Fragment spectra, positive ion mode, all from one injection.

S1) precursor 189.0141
[57.0687,4%];[64.9282,2%];[93.0354,2%];[105.9525,3%];[121.0277,12%] [C7H5O2+ loss of CHNaO2];[121.9646,4%];[123.9633,7%];[130.1575,5%];[133.9612,3%];[149.0233,100%] [C8H5O3+ loss of HNaO];[150.0267,8%];[167.0332,11%];[187.2258,5%]
What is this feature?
Ion formula probably C8H6NaO4+. The call may need more than this one scan. Confidence 0.79. Retention 13.2 min.
Structure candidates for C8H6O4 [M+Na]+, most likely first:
Terephthalic acid, O=C(O)c1ccc(C(=O)O)cc1: 0.28
other: 0.72

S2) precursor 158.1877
[46.0657,6%] [C2H8N+];[55.0181,1%];[57.0700,16%] [C4H9+];[61.0108,5%];[94.9315,4%];[99.0442,2%];[100.1122,5%] [C6H14N+ loss of C4H10];[102.1280,39%] [C6H16N+ loss of C4H8];[103.1312,2%];[158.1905,100%] [C10H24N+ precursor]
What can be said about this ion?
C10H24N+; most likely C10H23N as [M+H]+. No structure assigned. Confidence 0.89. Retention 13.1 min.
Structure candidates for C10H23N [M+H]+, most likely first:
N-butyl-N-ethylbutan-1-amine, CCCCN(CC)CCCC: 0.08
N,N-dipropylbutan-1-amine, CCCCN(CCC)CCC: 0.06
other: 0.86

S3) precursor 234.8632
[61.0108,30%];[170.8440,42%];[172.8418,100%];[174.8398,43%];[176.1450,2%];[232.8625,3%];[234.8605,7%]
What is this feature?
Likely inorganic or metal-containing ion. Confidence 0.80. Retention 12.1 min.

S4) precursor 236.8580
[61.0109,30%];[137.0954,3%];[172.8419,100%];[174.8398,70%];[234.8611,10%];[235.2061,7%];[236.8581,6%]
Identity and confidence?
Likely inorganic or metal-containing ion. Confidence 0.80. Retention 13.8 min.

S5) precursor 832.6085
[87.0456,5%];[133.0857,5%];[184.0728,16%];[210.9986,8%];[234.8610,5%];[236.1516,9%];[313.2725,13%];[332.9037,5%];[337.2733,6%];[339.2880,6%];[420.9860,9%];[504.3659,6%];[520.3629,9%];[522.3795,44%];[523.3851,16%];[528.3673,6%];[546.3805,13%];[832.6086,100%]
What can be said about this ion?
No annotation. Retention 11.3 min.

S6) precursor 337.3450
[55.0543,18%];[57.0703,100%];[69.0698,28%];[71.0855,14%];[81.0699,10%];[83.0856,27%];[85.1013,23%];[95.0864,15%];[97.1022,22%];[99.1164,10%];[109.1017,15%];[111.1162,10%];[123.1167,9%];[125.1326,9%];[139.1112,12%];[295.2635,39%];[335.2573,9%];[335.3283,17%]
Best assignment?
Fragments with one fitting formula: 125.1326 C9H17+, 123.1167 C9H15+, 111.1162 C8H15+, 109.1017 C8H13+, 99.1164 C7H15+, 95.0864 C7H11+, 85.1013 C6H13+, 83.0856 C6H11+, 81.0699 C6H9+, 71.0855 C5H11+, 69.0698 C5H9+, 57.0703 C4H9+, 55.0543 C4H7+. Retention 11.0 min.

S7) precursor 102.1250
[46.0657,16%] [C2H8N+ loss of C4H8];[55.0546,3%] [C4H7+ loss of C2H9N];[57.0698,43%] [C4H9+ loss of C2H7N];[59.0605,70%];[60.0813,7%] [C3H10N+ loss of C3H6];[72.0805,12%] [C4H10N+ loss of C2H6];[74.0963,24%] [C4H12N+ loss of C2H4];[100.1126,12%];[102.1284,100%] [C6H16N+ precursor]
Annotation?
C6H16N+; most likely C6H15N as [M+H]+. No structure assigned. Confidence 0.89. Retention 13.1 min.
Structure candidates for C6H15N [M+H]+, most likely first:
Triethylamine, CCN(CC)CC: 0.16
N,N-dimethylbutylamine, CCCCN(C)C: 0.16
other: 0.68

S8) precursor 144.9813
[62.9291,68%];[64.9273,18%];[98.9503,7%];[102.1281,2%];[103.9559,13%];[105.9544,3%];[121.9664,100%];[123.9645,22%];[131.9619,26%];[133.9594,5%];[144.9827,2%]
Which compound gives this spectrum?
Likely inorganic or metal-containing ion. Confidence 0.80. Retention 12.0 min.

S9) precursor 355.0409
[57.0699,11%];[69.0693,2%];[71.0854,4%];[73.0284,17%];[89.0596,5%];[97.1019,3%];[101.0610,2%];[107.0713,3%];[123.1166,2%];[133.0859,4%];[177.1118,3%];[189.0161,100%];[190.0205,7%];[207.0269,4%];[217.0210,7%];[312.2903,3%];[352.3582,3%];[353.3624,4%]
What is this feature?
Fragments with one fitting formula: 89.0596 C4H9O2+, 73.0284 C3H5O2+, 57.0699 C4H9+. Retention 13.2 min.

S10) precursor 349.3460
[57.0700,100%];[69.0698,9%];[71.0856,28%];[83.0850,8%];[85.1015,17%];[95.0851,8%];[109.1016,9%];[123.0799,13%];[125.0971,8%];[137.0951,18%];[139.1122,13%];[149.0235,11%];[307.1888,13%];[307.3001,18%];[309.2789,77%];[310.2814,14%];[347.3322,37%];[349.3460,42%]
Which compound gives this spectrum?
Precursor loses C3H6 to 307.3001. Fragments with one fitting formula: 139.1122 C9H15O+, 125.0971 C8H13O+, 109.1016 C8H13+, 95.0851 C7H11+, 85.1015 C6H13+, 83.0850 C6H11+, 71.0856 C5H11+, 69.0698 C5H9+, 57.0700 C4H9+. Retention 10.9 min.

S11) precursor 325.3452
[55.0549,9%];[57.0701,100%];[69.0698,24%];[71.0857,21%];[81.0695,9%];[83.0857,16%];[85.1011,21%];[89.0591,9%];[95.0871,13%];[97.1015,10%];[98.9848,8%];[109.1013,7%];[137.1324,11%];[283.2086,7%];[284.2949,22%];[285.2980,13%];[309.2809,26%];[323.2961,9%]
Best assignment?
Tentative formulas, best first: C22H45O+ (score 0.41, explains 60%). Fragments with one fitting formula: 109.1013 C8H13+, 97.1015 C7H13+, 89.0591 C4H9O2+, 85.1011 C6H13+, 83.0857 C6H11+, 81.0695 C6H9+, 71.0857 C5H11+, 69.0698 C5H9+, 57.0701 C4H9+, 55.0549 C4H7+. Retention 10.9 min.

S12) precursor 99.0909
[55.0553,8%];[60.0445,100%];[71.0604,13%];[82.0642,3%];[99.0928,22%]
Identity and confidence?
C5H11N2+; most likely C5H10N2 as [M+H]+. No structure assigned. Some main peaks are unassigned, so the spectrum may be mixed. Retention 11.9 min.

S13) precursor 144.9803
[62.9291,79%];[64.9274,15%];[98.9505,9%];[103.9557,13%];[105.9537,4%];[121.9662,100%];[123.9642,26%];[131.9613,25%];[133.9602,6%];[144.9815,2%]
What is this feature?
Likely inorganic or metal-containing ion. Confidence 0.80. Retention 12.8 min.

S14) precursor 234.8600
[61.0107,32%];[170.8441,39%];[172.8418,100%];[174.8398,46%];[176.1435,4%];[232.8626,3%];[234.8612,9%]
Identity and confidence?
Likely inorganic or metal-containing ion. Confidence 0.80. Retention 11.5 min.

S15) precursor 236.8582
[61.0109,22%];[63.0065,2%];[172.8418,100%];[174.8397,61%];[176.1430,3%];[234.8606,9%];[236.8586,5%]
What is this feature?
Likely inorganic or metal-containing ion. Confidence 0.80. Retention 11.5 min.

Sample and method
Species: Taonia atomaria
Instrument: LCMS-qTOF
Study design: Surface metabolites of the brown alga Taonia atomaria were extracted by a brief methanol rinse and profiled by LC-MS as part of the COHESION project.
Preparation in this study: Algal surface extracted for 5 seconds with methanol; analysed by LC-qTOF mass spectrometry.
Material: algal surface extract
Extract: methanol, 5 s surface rinse
Dataset: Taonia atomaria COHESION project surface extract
